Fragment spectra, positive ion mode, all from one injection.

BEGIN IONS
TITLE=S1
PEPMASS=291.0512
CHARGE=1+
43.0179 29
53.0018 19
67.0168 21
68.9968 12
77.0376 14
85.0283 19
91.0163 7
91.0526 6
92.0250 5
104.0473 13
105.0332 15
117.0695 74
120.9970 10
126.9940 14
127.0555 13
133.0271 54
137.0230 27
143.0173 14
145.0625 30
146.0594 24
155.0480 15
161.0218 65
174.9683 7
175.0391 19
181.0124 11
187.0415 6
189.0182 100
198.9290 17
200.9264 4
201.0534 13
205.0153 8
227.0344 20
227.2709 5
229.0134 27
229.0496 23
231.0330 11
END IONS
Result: Tentative composition C14H11O7+. (p = 0.88). tR 229 s.
Peaks:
229.0496: C13H9O4+ (loss of CH2O3)
227.0344: C13H7O4+ (loss of CH2O2 + H2O)
201.0534: C12H9O3+ (loss of C2H2O4)
181.0124: C8H5O5+
175.0391: C10H7O3+
161.0218: C9H5O3+
155.0480: C11H7O+
137.0230: C7H5O3+
133.0271: C8H5O2+
105.0332: C7H5O+
85.0283: C4H5O2+
77.0376: C6H5+
68.9968: C3HO2+
67.0168: C4H3O+
53.0018: C3HO+
43.0179: C2H3O+

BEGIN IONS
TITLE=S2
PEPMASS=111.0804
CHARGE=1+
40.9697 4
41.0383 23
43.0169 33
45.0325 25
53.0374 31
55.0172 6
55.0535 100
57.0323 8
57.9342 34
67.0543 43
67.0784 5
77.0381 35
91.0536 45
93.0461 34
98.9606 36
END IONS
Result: Tentative composition C7H11O+. (p = 0.83). tR 230 s.
Peaks:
77.0381: C6H5+ (loss of CH6O)
67.0543: C5H7+ (loss of C2H4O)
57.0323: C3H5O+ (loss of C4H6)
55.0535: C4H7+ (loss of C3H4O)
55.0172: C3H3O+ (loss of C4H8)
53.0374: C4H5+ (loss of C3H6O)
45.0325: C2H5O+ (loss of C5H6)
43.0169: C2H3O+ (loss of C5H8)
41.0383: C3H5+ (loss of C4H6O)

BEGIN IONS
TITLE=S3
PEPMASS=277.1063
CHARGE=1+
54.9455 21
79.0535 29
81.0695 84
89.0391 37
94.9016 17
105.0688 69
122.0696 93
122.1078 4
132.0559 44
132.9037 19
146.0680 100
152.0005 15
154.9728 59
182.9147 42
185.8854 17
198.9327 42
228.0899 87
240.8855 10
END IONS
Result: Low-mass fragments fit 105.0688 C8H9+, 89.0391 C7H5+, 81.0695 C6H9+, 79.0535 C6H7+. tR 230 s.

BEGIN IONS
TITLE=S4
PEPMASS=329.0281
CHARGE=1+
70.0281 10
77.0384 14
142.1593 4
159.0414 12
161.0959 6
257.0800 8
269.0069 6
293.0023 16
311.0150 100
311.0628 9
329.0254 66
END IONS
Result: Tentative composition C14H10NaO8+. (p = 0.74). tR 231 s.
Peaks:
329.0254: precursor
311.0150: C14H8NaO7+ (loss of H2O)
77.0384: C6H5+

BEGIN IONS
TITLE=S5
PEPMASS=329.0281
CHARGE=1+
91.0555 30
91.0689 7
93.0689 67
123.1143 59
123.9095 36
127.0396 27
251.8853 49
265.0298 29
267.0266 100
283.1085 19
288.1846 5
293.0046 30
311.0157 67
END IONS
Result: Tentative composition C14H10NaO8+. tR 231 s.

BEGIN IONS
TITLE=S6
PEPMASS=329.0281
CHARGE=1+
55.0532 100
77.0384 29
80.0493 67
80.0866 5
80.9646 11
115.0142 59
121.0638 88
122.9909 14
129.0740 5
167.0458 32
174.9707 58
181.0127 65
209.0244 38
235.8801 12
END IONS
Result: Tentative composition C14H10NaO8+. A better scan would help confirm this. tR 231 s.

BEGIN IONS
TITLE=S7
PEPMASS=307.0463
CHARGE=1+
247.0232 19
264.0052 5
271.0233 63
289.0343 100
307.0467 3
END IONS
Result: C14H11O8+; most likely C14H10O8 as [M+H]+. No structure assigned. (p = 0.72). tR 232 s.
Peaks:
307.0467: precursor
289.0343: C14H9O7+ (loss of H2O)
247.0232: C12H7O6+ (loss of C2H4O2)

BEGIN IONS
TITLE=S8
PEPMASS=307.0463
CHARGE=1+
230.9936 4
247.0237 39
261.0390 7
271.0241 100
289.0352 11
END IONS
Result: C14H11O8+; most likely C14H10O8 as [M+H]+. No structure assigned. (p = 0.71). tR 232 s.
Peaks:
261.0390: C13H9O6+ (loss of CH2O2)
247.0237: C12H7O6+ (loss of C2H4O2)

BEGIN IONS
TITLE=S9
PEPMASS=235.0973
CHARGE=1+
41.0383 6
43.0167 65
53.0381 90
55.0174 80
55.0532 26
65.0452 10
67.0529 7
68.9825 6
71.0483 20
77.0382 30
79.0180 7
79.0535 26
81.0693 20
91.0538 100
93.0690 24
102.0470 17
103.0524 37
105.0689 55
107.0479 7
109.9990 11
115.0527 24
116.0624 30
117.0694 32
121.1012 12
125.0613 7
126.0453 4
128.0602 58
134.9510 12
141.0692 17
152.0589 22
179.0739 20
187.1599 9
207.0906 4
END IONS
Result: C13H15O4+; most likely C13H14O4 as [M+H]+. No structure assigned. (p = 0.89). tR 233 s.
Peaks:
141.0692: C11H9+ (loss of C2H6O4)
121.1012: C9H13+
117.0694: C9H9+
116.0624: C9H8+•
107.0479: C7H7O+
105.0689: C8H9+
102.0470: C8H6+•
93.0690: C7H9+
91.0538: C7H7+
81.0693: C6H9+
79.0535: C6H7+
79.0180: C5H3O+
77.0382: C6H5+
71.0483: C4H7O+
67.0529: C5H7+
55.0532: C4H7+
55.0174: C3H3O+
53.0381: C4H5+
43.0167: C2H3O+
41.0383: C3H5+
Possible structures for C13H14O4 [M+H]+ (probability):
O=C(CO)C1=COC=C(CC2=CC=CCC2)O1, p=10%
something else, p=90%

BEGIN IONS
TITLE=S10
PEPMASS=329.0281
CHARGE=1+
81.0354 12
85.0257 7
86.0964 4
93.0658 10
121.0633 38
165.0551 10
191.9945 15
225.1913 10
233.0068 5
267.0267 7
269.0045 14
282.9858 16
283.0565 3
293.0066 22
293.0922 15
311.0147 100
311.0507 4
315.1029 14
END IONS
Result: Tentative composition C14H10NaO8+. tR 233 s.

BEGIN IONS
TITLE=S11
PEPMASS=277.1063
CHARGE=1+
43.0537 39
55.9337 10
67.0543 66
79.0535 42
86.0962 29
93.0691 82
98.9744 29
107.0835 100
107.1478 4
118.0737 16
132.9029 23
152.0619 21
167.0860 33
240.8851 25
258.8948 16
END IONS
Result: Low-mass fragments fit 167.0860 C13H11+, 93.0691 C7H9+, 86.0962 C5H12N+, 79.0535 C6H7+, 67.0543 C5H7+, 43.0537 C3H7+. tR 234 s.

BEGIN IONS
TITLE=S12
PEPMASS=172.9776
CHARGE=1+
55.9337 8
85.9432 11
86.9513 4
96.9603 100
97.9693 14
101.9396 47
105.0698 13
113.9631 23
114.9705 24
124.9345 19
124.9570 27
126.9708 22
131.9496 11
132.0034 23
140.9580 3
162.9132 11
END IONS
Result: Likely inorganic or metal-containing ion. (p = 0.80). tR 234 s.

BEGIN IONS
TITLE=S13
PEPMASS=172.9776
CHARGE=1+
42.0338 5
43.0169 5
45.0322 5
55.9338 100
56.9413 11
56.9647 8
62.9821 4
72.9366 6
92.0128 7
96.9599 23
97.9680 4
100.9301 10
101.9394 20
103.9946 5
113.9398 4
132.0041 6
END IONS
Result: Likely inorganic or metal-containing ion. (p = 0.80). tR 234 s.

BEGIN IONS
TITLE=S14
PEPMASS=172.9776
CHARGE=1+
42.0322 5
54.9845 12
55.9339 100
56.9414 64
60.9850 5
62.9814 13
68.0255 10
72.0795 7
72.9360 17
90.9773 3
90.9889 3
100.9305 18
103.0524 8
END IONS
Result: Likely inorganic or metal-containing ion. (p = 0.80). tR 234 s.

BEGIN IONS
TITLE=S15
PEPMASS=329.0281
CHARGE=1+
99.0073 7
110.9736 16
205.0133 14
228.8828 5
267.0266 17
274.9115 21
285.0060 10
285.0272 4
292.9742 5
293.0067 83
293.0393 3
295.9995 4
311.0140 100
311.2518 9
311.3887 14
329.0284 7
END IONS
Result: Tentative composition C14H10NaO8+. tR 235 s.

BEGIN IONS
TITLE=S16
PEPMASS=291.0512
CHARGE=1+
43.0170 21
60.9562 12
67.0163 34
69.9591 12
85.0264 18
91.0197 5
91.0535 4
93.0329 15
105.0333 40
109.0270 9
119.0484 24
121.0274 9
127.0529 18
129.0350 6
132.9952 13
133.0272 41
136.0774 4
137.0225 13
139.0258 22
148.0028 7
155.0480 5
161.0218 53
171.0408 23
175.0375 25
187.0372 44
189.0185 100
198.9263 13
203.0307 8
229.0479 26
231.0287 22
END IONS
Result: Tentative composition C14H11O7+. (p = 0.87). tR 235 s.
Peaks:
231.0287: C12H7O5+ (loss of C2H4O2)
229.0479: C13H9O4+ (loss of CH2O3)
187.0372: C11H7O3+
175.0375: C10H7O3+
161.0218: C9H5O3+
155.0480: C11H7O+
137.0225: C7H5O3+
133.0272: C8H5O2+
127.0529: C10H7+
121.0274: C7H5O2+
119.0484: C8H7O+
109.0270: C6H5O2+
105.0333: C7H5O+
93.0329: C6H5O+
91.0535: C7H7+
43.0170: C2H3O+
Possible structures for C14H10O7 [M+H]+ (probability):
COC(=O)c1c(O)c(O)cc2c1oc1cc(C)oc(=O)c12, p=12%
O=C(O)CC1Oc2c(occc2=O)-c2c1ccc(O)c2O, p=11%
something else, p=77%

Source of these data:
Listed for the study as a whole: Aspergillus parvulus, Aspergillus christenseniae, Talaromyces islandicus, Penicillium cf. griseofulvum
Mass spectrometer: 6545 Q-TOF LC/MS
Project: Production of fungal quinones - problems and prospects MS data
